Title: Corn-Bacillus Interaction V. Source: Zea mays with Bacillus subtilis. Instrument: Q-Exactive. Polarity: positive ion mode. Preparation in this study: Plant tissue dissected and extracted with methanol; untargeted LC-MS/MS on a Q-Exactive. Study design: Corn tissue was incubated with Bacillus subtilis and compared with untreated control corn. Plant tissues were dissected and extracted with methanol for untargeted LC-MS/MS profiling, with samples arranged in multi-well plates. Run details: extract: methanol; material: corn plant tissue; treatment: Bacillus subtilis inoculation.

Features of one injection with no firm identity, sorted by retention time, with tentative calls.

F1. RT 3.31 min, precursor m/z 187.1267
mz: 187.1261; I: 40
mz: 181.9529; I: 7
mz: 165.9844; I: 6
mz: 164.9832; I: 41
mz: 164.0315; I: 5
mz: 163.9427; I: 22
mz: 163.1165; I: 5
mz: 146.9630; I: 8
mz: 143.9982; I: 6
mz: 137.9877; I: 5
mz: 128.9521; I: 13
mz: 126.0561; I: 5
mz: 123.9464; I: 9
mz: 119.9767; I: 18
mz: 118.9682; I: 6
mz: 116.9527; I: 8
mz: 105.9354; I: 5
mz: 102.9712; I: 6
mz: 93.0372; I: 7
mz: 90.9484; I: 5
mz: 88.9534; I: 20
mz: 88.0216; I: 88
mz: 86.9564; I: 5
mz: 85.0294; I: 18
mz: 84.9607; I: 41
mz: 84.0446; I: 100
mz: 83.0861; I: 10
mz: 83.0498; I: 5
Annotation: Ion formula probably C9H19N2S+. Much of the strong signal is not assigned to this ion.

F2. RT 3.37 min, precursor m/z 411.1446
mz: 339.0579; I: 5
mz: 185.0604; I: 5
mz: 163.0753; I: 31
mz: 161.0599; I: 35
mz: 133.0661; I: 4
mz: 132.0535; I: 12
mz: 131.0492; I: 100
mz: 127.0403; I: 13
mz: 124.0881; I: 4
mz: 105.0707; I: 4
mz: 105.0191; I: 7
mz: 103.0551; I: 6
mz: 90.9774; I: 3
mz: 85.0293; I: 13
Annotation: Ion formula probably C23H23O7+. Confidence 0.70.
Assigned peaks: 185.0604 C12H9O2+; 163.0753 C10H11O2+; 161.0599 C10H9O2+; 131.0492 C9H7O+; 105.0191 C3H5O4+; 103.0551 C8H7+; 85.0293 C4H5O2+

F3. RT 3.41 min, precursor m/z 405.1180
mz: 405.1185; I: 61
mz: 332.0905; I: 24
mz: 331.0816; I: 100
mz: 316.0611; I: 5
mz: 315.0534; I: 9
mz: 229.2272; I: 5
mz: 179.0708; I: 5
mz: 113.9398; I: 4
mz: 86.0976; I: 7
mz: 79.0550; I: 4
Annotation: Ion C20H21O9+, likely [M+H]+ of C20H20O9; structure open. Likely class: Flavonoids. Confidence 0.89.
Assigned peaks: 405.1185 C20H21O9+ precursor; 332.0905 C17H16O7+•; 331.0816 C17H15O7+ loss of C3H6O2; 179.0708 C10H11O3+

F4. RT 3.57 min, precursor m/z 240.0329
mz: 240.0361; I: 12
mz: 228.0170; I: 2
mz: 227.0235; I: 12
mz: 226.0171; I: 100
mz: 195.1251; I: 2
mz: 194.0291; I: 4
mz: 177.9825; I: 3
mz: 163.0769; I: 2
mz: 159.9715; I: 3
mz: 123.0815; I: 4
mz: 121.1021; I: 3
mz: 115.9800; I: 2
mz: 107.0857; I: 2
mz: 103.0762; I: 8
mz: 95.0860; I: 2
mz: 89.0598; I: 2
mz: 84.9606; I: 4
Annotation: Ion C10H10NO4S+, likely [M+H]+ of C10H9NO4S; structure open. Confidence 0.76.
Assigned peaks: 227.0235 C9H9NO4S+•; 226.0171 C9H8NO4S+ loss of CH2

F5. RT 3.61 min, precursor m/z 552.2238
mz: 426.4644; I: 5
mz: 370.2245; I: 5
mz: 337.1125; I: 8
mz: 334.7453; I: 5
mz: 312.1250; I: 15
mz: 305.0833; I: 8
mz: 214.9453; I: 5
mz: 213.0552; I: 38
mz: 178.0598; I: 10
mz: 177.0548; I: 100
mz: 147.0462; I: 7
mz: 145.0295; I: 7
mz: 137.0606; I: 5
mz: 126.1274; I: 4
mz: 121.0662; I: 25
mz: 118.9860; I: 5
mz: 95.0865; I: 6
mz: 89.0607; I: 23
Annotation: Low-mass fragments fit 137.0606 C8H9O2+, 95.0865 C7H11+, 89.0607 C4H9O2+. Possible markers: 89.0607 (polyethylene glycol unit).

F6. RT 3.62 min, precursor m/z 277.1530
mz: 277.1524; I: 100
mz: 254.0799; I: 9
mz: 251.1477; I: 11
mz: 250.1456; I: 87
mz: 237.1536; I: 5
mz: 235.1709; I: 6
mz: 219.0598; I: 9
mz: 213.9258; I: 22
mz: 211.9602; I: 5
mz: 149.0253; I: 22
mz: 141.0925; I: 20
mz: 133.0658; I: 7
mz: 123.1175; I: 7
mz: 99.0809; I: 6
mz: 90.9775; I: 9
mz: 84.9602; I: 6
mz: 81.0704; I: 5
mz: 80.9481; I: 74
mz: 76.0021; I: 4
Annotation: Low-mass fragments fit 123.1175 C9H15+, 99.0809 C6H11O+, 81.0704 C6H9+.

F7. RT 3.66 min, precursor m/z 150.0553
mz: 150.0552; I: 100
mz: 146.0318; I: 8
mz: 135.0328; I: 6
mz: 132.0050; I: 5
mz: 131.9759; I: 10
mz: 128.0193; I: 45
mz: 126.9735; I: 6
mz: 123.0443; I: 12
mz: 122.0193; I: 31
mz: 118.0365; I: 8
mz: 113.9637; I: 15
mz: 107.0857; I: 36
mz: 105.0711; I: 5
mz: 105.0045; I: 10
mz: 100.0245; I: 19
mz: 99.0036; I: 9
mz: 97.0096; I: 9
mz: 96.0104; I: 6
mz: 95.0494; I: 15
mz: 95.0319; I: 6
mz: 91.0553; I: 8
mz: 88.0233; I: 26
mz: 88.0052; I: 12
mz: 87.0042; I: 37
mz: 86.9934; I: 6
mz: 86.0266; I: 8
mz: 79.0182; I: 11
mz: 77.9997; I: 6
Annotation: Ion formula probably C8H8NO2+. May be an in-source fragment. Much of the strong signal is not assigned to this ion.

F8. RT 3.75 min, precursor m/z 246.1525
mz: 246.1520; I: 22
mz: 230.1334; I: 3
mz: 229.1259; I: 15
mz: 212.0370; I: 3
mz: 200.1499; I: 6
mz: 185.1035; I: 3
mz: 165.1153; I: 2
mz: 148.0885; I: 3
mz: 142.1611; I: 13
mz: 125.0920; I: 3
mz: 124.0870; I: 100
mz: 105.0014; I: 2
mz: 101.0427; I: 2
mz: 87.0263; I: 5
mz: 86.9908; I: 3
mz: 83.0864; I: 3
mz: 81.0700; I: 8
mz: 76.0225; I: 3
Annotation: Neutral losses: NH3 to 229.1259. Low-mass fragments fit 81.0700 C6H9+.

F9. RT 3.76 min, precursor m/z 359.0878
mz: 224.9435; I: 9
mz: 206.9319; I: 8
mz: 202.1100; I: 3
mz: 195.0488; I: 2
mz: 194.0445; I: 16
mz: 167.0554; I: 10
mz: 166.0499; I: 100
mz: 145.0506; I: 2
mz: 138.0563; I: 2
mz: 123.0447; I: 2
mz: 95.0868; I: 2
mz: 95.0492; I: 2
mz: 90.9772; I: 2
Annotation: Candidate ion formulas, none certain: C17H15N2O7+ (score 0.63, explains 65%); C12H20N2NaO7S+ (score 0.11, explains 72%). If right, neutral C17H14N2O7, [M+H]+. If C17H15N2O7+: fragment formulas: 194.0445 C9H8NO4+, 166.0499 C8H8NO3+.

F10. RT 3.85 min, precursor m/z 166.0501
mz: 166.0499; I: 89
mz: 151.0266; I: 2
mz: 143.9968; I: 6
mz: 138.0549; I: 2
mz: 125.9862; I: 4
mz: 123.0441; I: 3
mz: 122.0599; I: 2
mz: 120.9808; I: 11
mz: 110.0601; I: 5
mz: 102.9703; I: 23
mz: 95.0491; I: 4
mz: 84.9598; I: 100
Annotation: Likely calcium adduct ion: CaC2H12N3O3+. Confidence 0.59.

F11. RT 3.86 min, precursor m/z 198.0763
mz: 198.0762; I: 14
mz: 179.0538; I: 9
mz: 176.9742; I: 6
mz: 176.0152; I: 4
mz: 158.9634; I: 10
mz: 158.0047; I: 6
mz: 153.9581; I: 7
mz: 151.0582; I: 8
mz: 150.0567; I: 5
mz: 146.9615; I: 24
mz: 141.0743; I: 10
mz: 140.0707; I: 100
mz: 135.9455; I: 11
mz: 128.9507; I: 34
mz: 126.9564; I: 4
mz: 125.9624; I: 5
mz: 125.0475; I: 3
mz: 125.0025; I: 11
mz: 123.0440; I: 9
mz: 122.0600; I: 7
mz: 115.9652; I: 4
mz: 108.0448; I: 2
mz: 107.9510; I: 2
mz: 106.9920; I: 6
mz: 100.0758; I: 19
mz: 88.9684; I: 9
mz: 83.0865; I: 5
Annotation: Ion formula probably C9H12NO4+. This spectrum alone may not be enough to confirm it. Confidence 0.75.
Structure candidates for C9H11NO4 [M+H]+, most likely first: 2-hydroxy-N-(2-hydroxy-4-methoxyphenyl)acetamide, COc1ccc(NC(=O)CO)c(O)c1, p=11%; none of these, p=89%
Assigned peaks: 198.0762 C9H12NO4+ precursor; 140.0707 C7H10NO2+ loss of C2H2O2; 123.0440 C7H7O2+ loss of C2H5NO2; 122.0600 C7H8NO+ loss of C2H4O3; 100.0758 C5H10NO+ loss of C4H2O3; 83.0865 C6H11+

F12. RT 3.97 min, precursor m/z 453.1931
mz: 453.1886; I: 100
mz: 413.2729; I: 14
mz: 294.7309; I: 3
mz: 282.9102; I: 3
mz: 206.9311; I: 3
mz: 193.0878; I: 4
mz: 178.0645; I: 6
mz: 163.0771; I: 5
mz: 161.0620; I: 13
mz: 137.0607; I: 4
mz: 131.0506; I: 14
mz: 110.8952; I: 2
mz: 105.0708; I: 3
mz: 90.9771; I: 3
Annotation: Low-mass fragments fit 137.0607 C8H9O2+, 105.0708 C8H9+.

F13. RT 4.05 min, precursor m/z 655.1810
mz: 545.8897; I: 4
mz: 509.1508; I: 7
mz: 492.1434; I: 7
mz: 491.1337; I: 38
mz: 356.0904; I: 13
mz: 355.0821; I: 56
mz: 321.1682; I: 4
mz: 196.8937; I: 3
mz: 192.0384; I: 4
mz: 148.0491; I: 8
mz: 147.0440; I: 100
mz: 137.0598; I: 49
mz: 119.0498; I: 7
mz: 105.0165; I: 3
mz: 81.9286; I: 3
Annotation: Ion C36H31O12+, likely [M+H]+ of C36H30O12; structure open. Confidence 0.70.
Assigned peaks: 491.1337 C27H23O9+; 356.0904 C19H16O7+•; 355.0821 C19H15O7+; 147.0440 C9H7O2+; 137.0598 C8H9O2+; 119.0498 C8H7O+

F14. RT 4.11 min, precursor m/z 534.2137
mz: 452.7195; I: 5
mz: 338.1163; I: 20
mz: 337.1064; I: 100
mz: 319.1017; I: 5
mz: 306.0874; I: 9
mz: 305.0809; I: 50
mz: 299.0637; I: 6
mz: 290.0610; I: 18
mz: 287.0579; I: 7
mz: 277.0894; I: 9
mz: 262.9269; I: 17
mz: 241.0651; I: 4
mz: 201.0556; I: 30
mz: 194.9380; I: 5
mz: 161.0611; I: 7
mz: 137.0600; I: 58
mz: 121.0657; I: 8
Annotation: Ion C30H32NO8+, likely [M+H]+ of C30H31NO8; structure open. Likely class: 2-arylbenzofuran flavonoids. Confidence 0.87.
Structure candidates for C30H31NO8 [M+H]+, most likely first: COc1cc(C2Oc3c(OC)cc(C=CC(=O)NCCc4ccc(O)cc4)cc3C2COC(C)=O)ccc1O (in silico), p=14%; none of these, p=86%
Assigned peaks: 338.1163 C23H16NO2+; 337.1064 C20H17O5+; 305.0809 C19H13O4+; 201.0556 C12H9O3+; 137.0600 C8H9O2+; 121.0657 C8H9O+

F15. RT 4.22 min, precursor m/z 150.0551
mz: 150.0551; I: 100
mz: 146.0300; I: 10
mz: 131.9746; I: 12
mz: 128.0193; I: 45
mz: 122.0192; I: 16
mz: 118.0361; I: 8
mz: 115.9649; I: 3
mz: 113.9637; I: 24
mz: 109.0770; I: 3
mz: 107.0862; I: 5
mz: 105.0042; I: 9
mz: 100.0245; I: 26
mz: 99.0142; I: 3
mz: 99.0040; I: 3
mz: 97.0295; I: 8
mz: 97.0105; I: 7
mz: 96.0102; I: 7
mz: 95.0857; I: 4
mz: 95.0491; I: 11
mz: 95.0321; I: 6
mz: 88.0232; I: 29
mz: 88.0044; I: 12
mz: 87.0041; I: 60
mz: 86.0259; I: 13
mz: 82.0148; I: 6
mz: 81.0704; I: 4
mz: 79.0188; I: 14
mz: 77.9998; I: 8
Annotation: Ion formula probably C8H8NO2+. This spectrum alone may not be enough to confirm it. Much of the strong signal is not assigned to this ion.

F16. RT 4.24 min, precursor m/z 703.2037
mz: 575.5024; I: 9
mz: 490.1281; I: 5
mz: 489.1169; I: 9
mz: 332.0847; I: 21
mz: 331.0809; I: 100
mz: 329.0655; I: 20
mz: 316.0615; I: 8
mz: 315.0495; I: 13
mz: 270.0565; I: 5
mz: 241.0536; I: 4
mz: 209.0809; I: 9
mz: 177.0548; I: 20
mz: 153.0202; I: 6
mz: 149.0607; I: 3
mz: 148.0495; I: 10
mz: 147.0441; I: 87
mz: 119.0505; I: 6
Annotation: Ion formula probably C37H35O14+. Confidence 0.51.
Assigned peaks: 489.1169 C27H21O9+; 331.0809 C17H15O7+; 329.0655 C17H13O7+; 315.0495 C16H11O7+; 209.0809 C11H13O4+; 177.0548 C10H9O3+; 147.0441 C9H7O2+

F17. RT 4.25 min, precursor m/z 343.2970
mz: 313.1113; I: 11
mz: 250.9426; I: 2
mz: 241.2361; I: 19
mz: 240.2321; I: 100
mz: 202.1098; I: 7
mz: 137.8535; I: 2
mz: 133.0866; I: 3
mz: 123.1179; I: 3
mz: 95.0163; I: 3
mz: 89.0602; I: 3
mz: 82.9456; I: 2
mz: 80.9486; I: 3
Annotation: Ion formula probably C19H39N2O3+. Likely class: Carboxylic acids and derivatives. Confidence 0.86.
Assigned peaks: 240.2321 C15H30NO+

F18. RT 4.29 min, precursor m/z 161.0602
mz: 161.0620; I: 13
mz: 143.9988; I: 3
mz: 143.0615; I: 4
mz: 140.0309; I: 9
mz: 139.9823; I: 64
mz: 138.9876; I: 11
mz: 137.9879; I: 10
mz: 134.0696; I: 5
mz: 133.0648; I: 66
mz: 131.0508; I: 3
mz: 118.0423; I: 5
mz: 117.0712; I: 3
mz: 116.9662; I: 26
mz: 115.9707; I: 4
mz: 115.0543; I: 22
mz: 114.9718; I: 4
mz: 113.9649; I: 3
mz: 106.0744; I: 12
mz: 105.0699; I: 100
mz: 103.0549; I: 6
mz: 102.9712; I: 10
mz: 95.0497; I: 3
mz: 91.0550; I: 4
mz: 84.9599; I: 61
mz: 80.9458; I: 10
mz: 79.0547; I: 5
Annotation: Composition C10H9O2+; not identified further.

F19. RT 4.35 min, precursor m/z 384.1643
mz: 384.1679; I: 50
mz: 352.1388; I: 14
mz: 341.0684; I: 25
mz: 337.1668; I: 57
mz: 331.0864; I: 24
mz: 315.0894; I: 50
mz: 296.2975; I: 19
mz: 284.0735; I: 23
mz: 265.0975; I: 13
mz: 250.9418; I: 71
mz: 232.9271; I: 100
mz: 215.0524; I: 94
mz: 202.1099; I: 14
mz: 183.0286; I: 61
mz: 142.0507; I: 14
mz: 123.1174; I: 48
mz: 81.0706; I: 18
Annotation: Neutral losses: CH4O to 352.1388. Low-mass fragments fit 142.0507 C6H8NO3+, 123.1174 C9H15+, 81.0706 C6H9+.
